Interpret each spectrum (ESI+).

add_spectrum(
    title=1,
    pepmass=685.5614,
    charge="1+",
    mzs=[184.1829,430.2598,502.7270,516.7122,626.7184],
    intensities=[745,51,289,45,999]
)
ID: Reads as inorganic or metal-containing ion. Elutes at 3103 s.

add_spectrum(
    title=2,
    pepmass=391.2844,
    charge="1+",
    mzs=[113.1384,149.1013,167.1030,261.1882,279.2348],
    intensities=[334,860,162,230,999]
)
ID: Ion formula probably C24H39O4+. This scan alone may not settle the call. Much of the strong signal is not assigned to this ion. Elutes at 3078 s.

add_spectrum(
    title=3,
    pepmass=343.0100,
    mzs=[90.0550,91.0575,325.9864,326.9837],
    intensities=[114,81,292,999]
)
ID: Reads as inorganic or metal-containing ion. Elutes at 3082 s.

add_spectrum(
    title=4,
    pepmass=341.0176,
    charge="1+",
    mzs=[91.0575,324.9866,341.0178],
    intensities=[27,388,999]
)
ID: Formula candidates: C14H14ClN2O2S2+ (82% of fragment height). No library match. Elutes at 3075 s.

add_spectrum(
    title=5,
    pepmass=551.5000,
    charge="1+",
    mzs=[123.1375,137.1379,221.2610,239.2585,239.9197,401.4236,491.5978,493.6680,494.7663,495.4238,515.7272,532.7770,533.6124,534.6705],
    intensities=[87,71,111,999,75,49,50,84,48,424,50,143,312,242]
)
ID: The ion is C35H67O4+. This scan alone may not settle the call. Elutes at 3137 s.

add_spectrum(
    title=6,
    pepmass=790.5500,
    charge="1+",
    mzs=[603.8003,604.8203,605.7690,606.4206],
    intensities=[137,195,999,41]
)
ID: Ion formula probably C42H79NO10P+. What was isolated is the M+2 isotope of that ion. Elutes at 3127 s.

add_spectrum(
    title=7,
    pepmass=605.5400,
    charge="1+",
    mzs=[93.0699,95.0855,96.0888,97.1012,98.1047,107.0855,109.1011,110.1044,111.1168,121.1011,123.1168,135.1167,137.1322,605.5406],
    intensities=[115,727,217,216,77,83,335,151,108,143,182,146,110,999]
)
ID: Ion formula probably C39H71O4+. What was isolated is the M+2 isotope of that ion. Elutes at 3097 s.

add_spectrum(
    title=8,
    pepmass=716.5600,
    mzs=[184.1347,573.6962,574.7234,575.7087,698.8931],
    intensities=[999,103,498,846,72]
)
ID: Ion formula probably C40H79NO7P+. This scan alone may not settle the call. Much of the strong signal is not assigned to this ion. Elutes at 3132 s.

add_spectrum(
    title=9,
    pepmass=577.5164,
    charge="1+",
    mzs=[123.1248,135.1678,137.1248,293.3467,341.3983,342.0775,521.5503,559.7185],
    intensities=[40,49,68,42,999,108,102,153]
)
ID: The ion is C37H69O4+. This scan alone may not settle the call. Elutes at 3106 s.

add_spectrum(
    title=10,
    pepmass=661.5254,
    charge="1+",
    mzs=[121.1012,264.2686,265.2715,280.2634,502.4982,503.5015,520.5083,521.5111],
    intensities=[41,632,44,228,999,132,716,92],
    ann=["C9H13+","C18H34N+","","C18H34NO+","C34H64NO+","","C34H66NO2+",""]
)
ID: Probably PE-Cer 34:1;O2, C36H73N2O6P, as [M+H]+. Elutes at 3145 s.

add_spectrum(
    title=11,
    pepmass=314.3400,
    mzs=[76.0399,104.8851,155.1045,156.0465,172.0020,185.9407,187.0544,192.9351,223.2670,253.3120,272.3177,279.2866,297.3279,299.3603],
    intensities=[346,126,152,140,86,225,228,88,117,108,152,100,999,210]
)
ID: Ion formula probably C20H44NO+. This scan alone may not settle the call. Much of the strong signal is not assigned to this ion. Elutes at 3137 s.

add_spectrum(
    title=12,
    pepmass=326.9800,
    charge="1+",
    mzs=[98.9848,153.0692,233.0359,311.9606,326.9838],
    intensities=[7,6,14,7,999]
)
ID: Reads as inorganic or metal-containing ion. This scan alone may not settle the call. Elutes at 3086 s.

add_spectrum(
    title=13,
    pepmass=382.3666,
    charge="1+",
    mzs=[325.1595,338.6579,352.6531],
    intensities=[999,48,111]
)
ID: Ion formula probably C24H48NO2+. Much of the strong signal is not assigned to this ion. Elutes at 3113 s.

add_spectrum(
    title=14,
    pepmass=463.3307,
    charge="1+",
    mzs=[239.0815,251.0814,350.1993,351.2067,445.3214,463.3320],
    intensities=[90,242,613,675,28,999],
    ann=["C14H11N2O2+","C15H11N2O2+","C22H26N2O2+•","C22H27N2O2+","C30H41N2O+","C30H43N2O2+ precursor"]
)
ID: Tentatively 1,4-bis(octylamino)anthracene-9,10-dione, CCCCCCCCNc1ccc(NCCCCCCCC)c2c1C(=O)c1ccccc1C2=O or a related isomer (C30H42N2O2, [M+H]+). Elutes at 3147 s.
Candidates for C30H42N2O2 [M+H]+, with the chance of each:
- 1,4-bis(octylamino)anthracene-9,10-dione, CCCCCCCCNc1ccc(NCCCCCCCC)c2c1C(=O)c1ccccc1C2=O, p=0.26
- 1,4-bis(2-ethylhexylamino)anthracene-9,10-dione, CCCCC(CC)CNc1ccc(NCC(CC)CCCC)c2c1C(=O)c1ccccc1C2=O, p=0.26
- not listed, p=0.48

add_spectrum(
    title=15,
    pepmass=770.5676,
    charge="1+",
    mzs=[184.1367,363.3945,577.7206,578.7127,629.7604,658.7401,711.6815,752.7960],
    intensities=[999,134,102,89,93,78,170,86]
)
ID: Tentatively the lipid PA 40:4 (C43H77O8P, [M+NH4]+). Elutes at 3151 s.

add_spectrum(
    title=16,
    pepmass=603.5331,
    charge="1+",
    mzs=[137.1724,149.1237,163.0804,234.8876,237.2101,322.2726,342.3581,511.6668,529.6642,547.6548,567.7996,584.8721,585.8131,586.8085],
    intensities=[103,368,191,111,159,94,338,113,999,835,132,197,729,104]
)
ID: The ion is C39H71O4+. This scan alone may not settle the call. Elutes at 3183 s.

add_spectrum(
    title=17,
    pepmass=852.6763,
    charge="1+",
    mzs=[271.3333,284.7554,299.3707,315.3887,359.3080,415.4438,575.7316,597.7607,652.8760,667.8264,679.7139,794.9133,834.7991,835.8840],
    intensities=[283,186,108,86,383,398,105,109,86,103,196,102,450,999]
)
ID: The ion is C46H94NO12+. This scan alone may not settle the call. Much of the strong signal is not assigned to this ion. Elutes at 3079 s.

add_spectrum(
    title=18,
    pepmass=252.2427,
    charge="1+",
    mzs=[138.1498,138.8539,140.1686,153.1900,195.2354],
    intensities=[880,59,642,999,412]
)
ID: The ion is C15H30N3+. This scan alone may not settle the call. Much of the strong signal is not assigned to this ion. Elutes at 3108 s.

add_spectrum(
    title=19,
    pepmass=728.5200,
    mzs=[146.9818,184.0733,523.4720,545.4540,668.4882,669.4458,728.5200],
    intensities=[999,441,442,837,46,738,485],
    ann=["C2H5NaO4P+","","","","","C35H67NaO8P+","C38H76NNaO8P+ precursor"]
)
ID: Likely formula C38H76NO8P ([M+Na]+, ion C38H76NNaO8P+). Elutes at 3119 s.

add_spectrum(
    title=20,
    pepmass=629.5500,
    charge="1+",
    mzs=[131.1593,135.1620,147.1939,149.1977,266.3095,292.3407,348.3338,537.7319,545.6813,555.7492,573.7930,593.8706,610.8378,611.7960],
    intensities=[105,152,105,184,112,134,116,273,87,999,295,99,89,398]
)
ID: The ion is C41H73O4+. This scan alone may not settle the call. Elutes at 3079 s.

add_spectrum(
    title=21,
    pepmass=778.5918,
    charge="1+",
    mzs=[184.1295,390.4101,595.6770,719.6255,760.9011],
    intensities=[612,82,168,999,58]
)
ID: Ion formula probably C42H85NO9P+. This scan alone may not settle the call. Elutes at 3114 s.

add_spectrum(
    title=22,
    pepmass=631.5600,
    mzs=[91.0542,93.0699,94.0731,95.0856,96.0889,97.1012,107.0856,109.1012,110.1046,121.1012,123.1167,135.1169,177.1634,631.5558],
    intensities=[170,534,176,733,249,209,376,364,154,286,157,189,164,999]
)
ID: Fragments with one fitting formula: 135.1169 C10H15+, 123.1167 C9H15+, 121.1012 C9H13+, 109.1012 C8H13+, 107.0856 C8H11+, 97.1012 C7H13+, 95.0856 C7H11+, 93.0699 C7H9+, 91.0542 C7H7+. Commonly read as 91.0542 (benzyl or tropylium), though other structures fit. Formula candidates: C36H75N2O6+ (67% of fragment height). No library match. Elutes at 3166 s.

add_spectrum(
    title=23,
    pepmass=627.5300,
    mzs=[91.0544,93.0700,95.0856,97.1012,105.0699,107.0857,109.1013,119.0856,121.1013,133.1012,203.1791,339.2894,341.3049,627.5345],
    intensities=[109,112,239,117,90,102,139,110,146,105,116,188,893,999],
    ann=["C7H7+","C7H9+","C7H11+","C7H13+","C8H9+","C8H11+","C8H13+","C9H11+","C9H13+","C10H13+","C15H23+","C21H39O3+","C21H41O3+","C41H71O4+ precursor"]
)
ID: Ion formula probably C41H71O4+. Elutes at 3080 s.

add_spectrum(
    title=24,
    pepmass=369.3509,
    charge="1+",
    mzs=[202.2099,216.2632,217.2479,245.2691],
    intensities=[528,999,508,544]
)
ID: The ion is C27H45+. This scan alone may not settle the call. Much of the strong signal is not assigned to this ion. Elutes at 3146 s.

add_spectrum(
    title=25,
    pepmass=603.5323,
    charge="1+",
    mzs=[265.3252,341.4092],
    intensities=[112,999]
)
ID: The ion is C39H71O4+. This scan alone may not settle the call. Much of the strong signal is not assigned to this ion. Elutes at 3122 s.

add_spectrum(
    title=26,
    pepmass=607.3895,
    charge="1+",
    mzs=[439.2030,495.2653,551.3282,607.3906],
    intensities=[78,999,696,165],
    ann=["C26H32O4P+","C30H40O4P+","C34H48O4P+","C38H56O4P+ precursor"]
)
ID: Ion formula probably C38H56O4P+. Elutes at 3156 s.
Candidates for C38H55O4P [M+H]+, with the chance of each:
- CC(C)(C)c1ccc(OP(=O)(Oc2ccc(C(C)(C)C)cc2C(C)(C)C)Oc2ccc(C(C)(C)C)cc2C(C)(C)C)cc1 (in silico), p=0.14
- not listed, p=0.86

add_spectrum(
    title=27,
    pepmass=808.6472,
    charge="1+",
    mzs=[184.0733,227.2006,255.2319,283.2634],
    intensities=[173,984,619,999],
    ann=["C9H12O4+•","C14H27O2+","C16H31O2+","C18H35O2+"]
)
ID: Tentatively CCCCCCCCCCCCCCCC(=O)OCCOCCOCCOCCOCCOCCOCCOCCOC(=O)CCCCCCCCCCC or a related isomer (C44H86O11, [M+NH4]+). Class: Glycerolipids. Elutes at 3130 s.
Candidates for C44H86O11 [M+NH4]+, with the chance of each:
- CCCCCCCCCCCCCCCC(=O)OCCOCCOCCOCCOCCOCCOCCOCCOC(=O)CCCCCCCCCCC, p=0.54
- CCCCCCCCCCCCCCCCCC(=O)OCCOCCOCCOCCOCCOCCOCCOCCOC(=O)CCCCCCCCC, p=0.04
- CCCCCCCCCCCCCC(=O)OCCOCCOCCOCCOCCOCCOCCOCCOC(=O)CCCCCCCCCCCCC (in silico), p=0.03
- not listed, p=0.39

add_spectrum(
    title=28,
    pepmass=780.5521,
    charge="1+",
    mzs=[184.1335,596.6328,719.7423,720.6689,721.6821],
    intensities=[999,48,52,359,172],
    ann=["C10H18NO2+","","","",""]
)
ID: Ion formula probably C44H79NO8P+. Elutes at 3085 s.

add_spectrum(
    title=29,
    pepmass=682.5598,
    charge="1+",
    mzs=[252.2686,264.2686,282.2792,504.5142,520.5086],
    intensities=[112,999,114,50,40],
    ann=["C17H34N+","C18H34N+","C18H36NO+","C34H66NO+","C34H66NO2+"]
)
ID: Tentatively the lipid HexCer 34:1;O2 (C40H77NO8, [M+H-H2O]+). Elutes at 3197 s.

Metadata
Species: Homo sapiens
MS platform: LTQ Orbitrap Velos
Study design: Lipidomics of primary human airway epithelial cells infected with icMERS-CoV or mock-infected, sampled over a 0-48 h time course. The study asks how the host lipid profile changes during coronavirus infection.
This injection: material: primary human airway epithelial cells; method: lipidomics LC-MS/MS positive mode, HSS T3 column, LTQ Orbitrap Velos; treatment: icMERS-CoV infection; time: 0 h
Project: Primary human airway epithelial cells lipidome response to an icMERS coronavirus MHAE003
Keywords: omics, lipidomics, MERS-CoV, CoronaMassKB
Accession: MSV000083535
